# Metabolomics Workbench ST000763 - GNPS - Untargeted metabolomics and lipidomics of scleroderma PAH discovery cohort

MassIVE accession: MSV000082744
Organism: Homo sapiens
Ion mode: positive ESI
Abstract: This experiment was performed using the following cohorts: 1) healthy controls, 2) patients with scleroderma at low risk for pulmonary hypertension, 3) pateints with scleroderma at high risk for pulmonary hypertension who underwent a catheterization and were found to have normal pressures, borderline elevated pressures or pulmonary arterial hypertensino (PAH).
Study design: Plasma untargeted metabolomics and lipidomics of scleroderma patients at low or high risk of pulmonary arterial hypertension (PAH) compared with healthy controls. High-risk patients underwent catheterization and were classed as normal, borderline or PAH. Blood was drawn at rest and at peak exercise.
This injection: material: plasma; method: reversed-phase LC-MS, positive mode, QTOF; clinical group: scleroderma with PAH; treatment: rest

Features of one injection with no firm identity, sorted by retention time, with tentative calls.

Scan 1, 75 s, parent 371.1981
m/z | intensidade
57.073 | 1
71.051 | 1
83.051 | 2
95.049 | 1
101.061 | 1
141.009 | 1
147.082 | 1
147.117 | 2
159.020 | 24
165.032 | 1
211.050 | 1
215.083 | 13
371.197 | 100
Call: Reads as metal adduct ion.

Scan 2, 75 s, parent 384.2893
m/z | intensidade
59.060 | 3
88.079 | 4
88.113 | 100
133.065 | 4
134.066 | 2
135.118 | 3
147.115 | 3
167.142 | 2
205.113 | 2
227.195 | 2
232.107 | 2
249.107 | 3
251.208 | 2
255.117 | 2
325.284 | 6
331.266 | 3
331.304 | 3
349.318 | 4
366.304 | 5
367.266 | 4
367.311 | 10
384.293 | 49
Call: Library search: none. Candidate ion formulas, none certain: C25H38NO2+, score 0.52. If right, neutral C25H37NO2, [M+H]+. Assuming C25H38NO2+: fragments: 133.065 C9H9O+, 88.113 C5H14N+.

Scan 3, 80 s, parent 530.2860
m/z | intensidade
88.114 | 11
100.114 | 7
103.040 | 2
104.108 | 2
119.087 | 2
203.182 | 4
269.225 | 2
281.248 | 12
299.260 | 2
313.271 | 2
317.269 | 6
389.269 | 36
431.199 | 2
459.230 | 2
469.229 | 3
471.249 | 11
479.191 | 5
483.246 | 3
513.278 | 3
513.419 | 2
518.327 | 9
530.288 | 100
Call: Ion formula probably C26H45NO8P+.
Peak assignments: 530.288 precursor; 471.249 C24H40O7P+ (loss of C2H5NO); 459.230 C26H36O5P+ (loss of H9NO3); 431.199 C24H32O5P+ (loss of C2H13NO3); 389.269 C24H37O4+ (loss of C2H8NO4P); 317.269 C18H37O4+; 299.260 C18H35O3+; 281.248 C18H33O2+; 269.225 C20H29+; 104.108 C5H14NO+; 103.040 C4H7O3+

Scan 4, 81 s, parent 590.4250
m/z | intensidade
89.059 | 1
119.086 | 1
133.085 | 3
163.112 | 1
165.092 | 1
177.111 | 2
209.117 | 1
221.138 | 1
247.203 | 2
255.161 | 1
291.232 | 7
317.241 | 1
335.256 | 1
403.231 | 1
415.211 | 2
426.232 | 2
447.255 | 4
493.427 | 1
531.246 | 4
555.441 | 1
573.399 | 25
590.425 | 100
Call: [M+NH4]+ of C31H56O9; a weak lead is CCCCCCCCCc1ccc(OCCOCCOCCOCCOCCOCCOCCOCCO)cc1 or something close to it. Class: Phenol ethers.
Peak assignments: 590.425 precursor; 573.399 C31H57O9+ (loss of NH3); 291.232 C19H31O2+; 209.117 C12H17O3+; 165.092 C10H13O2+
Structure candidates for C31H56O9 [M+NH4]+, most likely first: CCCCCCCCCc1ccc(OCCOCCOCCOCCOCCOCCOCCOCCO)cc1, p=0.43; CCCCCCC(C)(C)c1ccc(OCCOCCOCCOCCOCCOCCOCCOCCO)cc1, p=0.11; CCCCC(CCCC)c1ccc(OCCOCCOCCOCCOCCOCCOCCOCCO)cc1, p=0.04; CCC(C)CCC(CC)c1ccc(OCCOCCOCCOCCOCCOCCOCCOCCO)cc1, p=0.04; other, p=0.38

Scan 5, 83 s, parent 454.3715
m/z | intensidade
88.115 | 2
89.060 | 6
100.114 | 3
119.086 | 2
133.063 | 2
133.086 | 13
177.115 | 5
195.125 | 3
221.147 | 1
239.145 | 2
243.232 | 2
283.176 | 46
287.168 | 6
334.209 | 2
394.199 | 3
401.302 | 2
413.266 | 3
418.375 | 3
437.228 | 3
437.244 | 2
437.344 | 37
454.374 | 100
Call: Likely formula C23H48O7 ([M+NH4]+, ion C23H52NO7+). A better scan would help confirm this.
Peak assignments: 454.374 precursor; 283.176 C12H27O7+ (loss of C11H25N); 243.232 C15H31O2+; 133.086 C6H13O3+; 119.086 C9H11+; 89.060 C4H9O2+
Structure candidates for C23H48O7 [M+NH4]+, most likely first: CCCCCCCCCCCOCCOCCOCCOCCOCCOCCO, p=0.32; other, p=0.68

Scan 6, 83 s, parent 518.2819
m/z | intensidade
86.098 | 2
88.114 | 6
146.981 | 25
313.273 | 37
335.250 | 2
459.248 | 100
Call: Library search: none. Candidate ion formulas, none certain: C23H46NNaO8P+, score 0.09.

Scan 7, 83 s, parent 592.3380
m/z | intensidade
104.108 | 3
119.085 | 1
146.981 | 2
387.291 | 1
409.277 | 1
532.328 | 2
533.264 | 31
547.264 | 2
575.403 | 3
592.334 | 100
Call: Probably LPC 22:5, C30H52NO7P, as [M+Na]+.
Peak assignments: 592.334 precursor; 533.264 C27H43NaO7P+ (loss of C3H9N); 146.981 C2H5NaO4P+; 104.108 C5H14NO+

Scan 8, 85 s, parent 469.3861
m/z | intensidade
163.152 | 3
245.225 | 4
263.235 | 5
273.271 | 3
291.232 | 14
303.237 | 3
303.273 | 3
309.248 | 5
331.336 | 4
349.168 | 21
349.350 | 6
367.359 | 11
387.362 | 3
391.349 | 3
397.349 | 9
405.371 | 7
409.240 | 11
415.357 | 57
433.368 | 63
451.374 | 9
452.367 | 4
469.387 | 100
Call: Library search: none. No confident formula. Mass differences fit 2 H2O to 433.368, 3 H2O to 415.357, CH2O2 + H2O to 405.371.

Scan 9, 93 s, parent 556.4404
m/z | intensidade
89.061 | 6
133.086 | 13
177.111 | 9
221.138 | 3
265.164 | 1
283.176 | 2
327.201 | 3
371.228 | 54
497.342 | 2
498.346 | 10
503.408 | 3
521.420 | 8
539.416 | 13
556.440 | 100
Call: [M+NH4]+ of C28H58O9; a weak lead is Octaethylene glycol monododecyl ether, CCCCCCCCCCCCOCCOCCOCCOCCOCCOCCOCCOCCO or something close to it.
Peak assignments: 556.440 precursor; 539.416 C28H59O9+ (loss of NH3); 371.228 C16H35O9+ (loss of C12H27N); 327.201 C14H31O8+; 221.138 C10H21O5+; 177.111 C8H17O4+; 133.086 C6H13O3+
Structure candidates for C28H58O9 [M+NH4]+, most likely first: Octaethylene glycol monododecyl ether, CCCCCCCCCCCCOCCOCCOCCOCCOCCOCCOCCOCCO, p=0.60; CCCCCCCCCCC(C)OCCOCCOCCOCCOCCOCCOCCOCCO (in silico), p=0.03; other, p=0.37

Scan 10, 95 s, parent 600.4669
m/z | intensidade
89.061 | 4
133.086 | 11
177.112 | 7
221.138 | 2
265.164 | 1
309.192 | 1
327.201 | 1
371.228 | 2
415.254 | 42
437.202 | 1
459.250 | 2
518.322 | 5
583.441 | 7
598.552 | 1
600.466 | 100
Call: [M+NH4]+ of C30H62O10; a weak lead is Polidocanol, CCCCCCCCCCCCOCCOCCOCCOCCOCCOCCOCCOCCOCCO or something close to it. Class: Organooxygen compounds.
Peak assignments: 600.466 precursor; 583.441 C30H63O10+ (loss of NH3); 415.254 C18H39O10+ (loss of C12H27N); 371.228 C16H35O9+; 221.138 C10H21O5+; 177.112 C8H17O4+; 133.086 C6H13O3+
Structure candidates for C30H62O10 [M+NH4]+, most likely first: Polidocanol, CCCCCCCCCCCCOCCOCCOCCOCCOCCOCCOCCOCCOCCO, p=0.66; CCCCCCCCCCC(C)OCCOCCOCCOCCOCCOCCOCCOCCOCCO (in silico), p=0.03; other, p=0.31

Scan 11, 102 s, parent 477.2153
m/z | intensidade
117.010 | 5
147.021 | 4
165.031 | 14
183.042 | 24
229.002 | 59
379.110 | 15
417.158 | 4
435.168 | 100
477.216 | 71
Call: Ion formula probably C22H39O7P2+. Class: Benzene and substituted derivatives.
Peak assignments: 477.216 precursor; 435.168 C19H33O7P2+ (loss of C3H6); 229.002 C5H11O6P2+; 165.031 C5H10O4P+; 147.021 C5H8O3P+

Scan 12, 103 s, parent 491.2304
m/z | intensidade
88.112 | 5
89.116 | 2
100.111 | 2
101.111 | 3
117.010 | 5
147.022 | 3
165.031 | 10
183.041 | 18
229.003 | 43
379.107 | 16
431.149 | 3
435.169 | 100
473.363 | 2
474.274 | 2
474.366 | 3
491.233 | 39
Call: Ion formula probably C23H41O7P2+.
Peak assignments: 491.233 precursor; 435.169 C19H33O7P2+ (loss of C4H8); 379.107 C15H25O7P2+ (loss of C8H16); 229.003 C5H11O6P2+; 165.031 C5H10O4P+

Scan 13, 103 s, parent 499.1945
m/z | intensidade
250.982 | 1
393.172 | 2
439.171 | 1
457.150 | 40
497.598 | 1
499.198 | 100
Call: Ion formula probably C22H38NaO7P2+. This ion alone may not settle the call.
Peak assignments: 499.198 precursor; 457.150 C19H32NaO7P2+ (loss of C3H6)

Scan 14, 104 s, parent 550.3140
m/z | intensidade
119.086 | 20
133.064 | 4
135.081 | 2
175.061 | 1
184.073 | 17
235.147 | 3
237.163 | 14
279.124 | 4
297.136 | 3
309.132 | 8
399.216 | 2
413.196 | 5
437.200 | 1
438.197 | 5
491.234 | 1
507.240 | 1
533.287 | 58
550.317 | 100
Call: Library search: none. Candidate ion formulas, none certain: C26H49NO9P+, score 0.47; C33H44NO6+, score 0.34; C28H44N3O8+, score 0.09. Mass differences fit NH3 to 533.287. Small ions: 119.086 C9H11+.

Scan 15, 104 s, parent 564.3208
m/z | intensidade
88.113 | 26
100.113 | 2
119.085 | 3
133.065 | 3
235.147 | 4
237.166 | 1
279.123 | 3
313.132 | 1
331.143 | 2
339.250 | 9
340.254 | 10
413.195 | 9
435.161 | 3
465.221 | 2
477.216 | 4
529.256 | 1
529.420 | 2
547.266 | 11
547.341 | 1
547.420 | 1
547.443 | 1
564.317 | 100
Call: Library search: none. No confident formula. Small ions: 119.085 C9H11+, 100.113 C6H14N+.

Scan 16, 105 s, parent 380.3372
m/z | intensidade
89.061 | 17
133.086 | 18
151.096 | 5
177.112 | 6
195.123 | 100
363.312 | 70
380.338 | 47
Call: Likely 3,6,9,12-Tetraoxatetracosan-1-ol, CCCCCCCCCCCCOCCOCCOCCOCCO or a close isomer (C20H42O5, [M+NH4]+). Class: Organooxygen compounds.
Peak assignments: 380.338 precursor; 363.312 C20H43O5+ (loss of NH3); 195.123 C8H19O5+ (loss of C12H27N); 151.096 C6H15O4+
Structure candidates for C20H42O5 [M+NH4]+, most likely first: 3,6,9,12-Tetraoxatetracosan-1-ol, CCCCCCCCCCCCOCCOCCOCCOCCO, p=0.79; 2-[2-[2-[2-(3-methylundecoxy)ethoxy]ethoxy]ethoxy]ethanol, CCCCCCCCC(C)CCOCCOCCOCCOCCO, p=0.04; other, p=0.17

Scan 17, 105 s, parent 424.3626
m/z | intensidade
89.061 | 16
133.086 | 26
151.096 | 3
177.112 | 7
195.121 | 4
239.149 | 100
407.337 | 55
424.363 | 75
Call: Likely Laureth-5, CCCCCCCCCCCCOCCOCCOCCOCCOCCO or a close isomer (C22H46O6, [M+NH4]+). Class: Organooxygen compounds.
Peak assignments: 424.363 precursor; 407.337 C22H47O6+ (loss of NH3); 239.149 C10H23O6+ (loss of C12H27N)
Structure candidates for C22H46O6 [M+NH4]+, most likely first: Laureth-5, CCCCCCCCCCCCOCCOCCOCCOCCOCCO, p=0.78; CCCCCCCCCCC(C)OCCOCCOCCOCCOCCO, p=0.04; other, p=0.18

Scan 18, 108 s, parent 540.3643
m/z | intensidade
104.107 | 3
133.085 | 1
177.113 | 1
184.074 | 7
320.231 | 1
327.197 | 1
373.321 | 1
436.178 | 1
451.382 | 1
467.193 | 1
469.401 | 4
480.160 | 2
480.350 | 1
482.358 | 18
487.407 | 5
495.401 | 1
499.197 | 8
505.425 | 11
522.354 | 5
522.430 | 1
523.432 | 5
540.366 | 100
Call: A weak lead: LPC 18:0;O or its isomer PC O-18:0;O, C26H54NO8P, [M+H]+.
Peak assignments: 540.366 precursor; 522.354 C26H53NO7P+ (loss of H2O); 482.358 C24H53NO6P+ (loss of C2H2O2); 184.074 C5H15NO4P+; 104.107 C5H14NO+

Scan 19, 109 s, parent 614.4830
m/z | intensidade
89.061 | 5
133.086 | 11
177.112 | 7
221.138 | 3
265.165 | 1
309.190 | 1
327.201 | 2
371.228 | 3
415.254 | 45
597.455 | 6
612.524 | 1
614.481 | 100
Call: Likely formula C31H64O10 ([M+NH4]+, ion C31H68NO10+).
Peak assignments: 614.481 precursor; 597.455 C31H65O10+ (loss of NH3); 415.254 C18H39O10+ (loss of C13H29N); 371.228 C16H35O9+; 221.138 C10H21O5+; 177.112 C8H17O4+; 133.086 C6H13O3+
Structure candidates for C31H64O10 [M+NH4]+, most likely first: CCCCCCCCCCCCCOCCOCCOCCOCCOCCOCCOCCOCCOCCO, p=0.05; CCCCCCCC(CCCCC)OCCOCCOCCOCCOCCOCCOCCOCCOCCO, p=0.05; CCCCCCCCCCCC(C)OCCOCCOCCOCCOCCOCCOCCOCCOCCO (in silico), p=0.03; other, p=0.87

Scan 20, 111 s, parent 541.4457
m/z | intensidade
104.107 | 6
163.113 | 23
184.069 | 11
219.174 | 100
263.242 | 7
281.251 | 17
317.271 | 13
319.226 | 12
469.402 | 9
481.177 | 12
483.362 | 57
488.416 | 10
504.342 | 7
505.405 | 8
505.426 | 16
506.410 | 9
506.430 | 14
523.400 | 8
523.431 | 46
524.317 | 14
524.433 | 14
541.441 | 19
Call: Ion formula probably C32H61O6+. A better scan would help confirm this.

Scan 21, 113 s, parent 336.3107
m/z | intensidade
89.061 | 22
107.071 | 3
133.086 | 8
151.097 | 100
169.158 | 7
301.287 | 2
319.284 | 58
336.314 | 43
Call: Likely Triethylene Glycol Monododecyl Ether, CCCCCCCCCCCCOCCOCCOCCO or a close isomer (C18H38O4, [M+NH4]+). Class: Organooxygen compounds.
Peak assignments: 336.314 precursor; 319.284 C18H39O4+ (loss of NH3); 169.158 C11H21O+ (loss of C7H21NO3); 151.097 C6H15O4+ (loss of C12H27N)
Structure candidates for C18H38O4 [M+NH4]+, most likely first: Triethylene Glycol Monododecyl Ether, CCCCCCCCCCCCOCCOCCOCCO, p=0.80; 2-[2-[2-(10-methylundecoxy)ethoxy]ethoxy]ethanol, CC(C)CCCCCCCCCOCCOCCOCCO, p=0.03; other, p=0.17

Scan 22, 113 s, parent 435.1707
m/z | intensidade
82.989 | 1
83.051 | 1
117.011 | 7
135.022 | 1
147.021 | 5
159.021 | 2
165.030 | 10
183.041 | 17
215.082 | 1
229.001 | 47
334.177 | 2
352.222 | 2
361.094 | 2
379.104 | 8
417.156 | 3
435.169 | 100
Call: Ion formula probably C19H33O7P2+. A better scan would help confirm this.
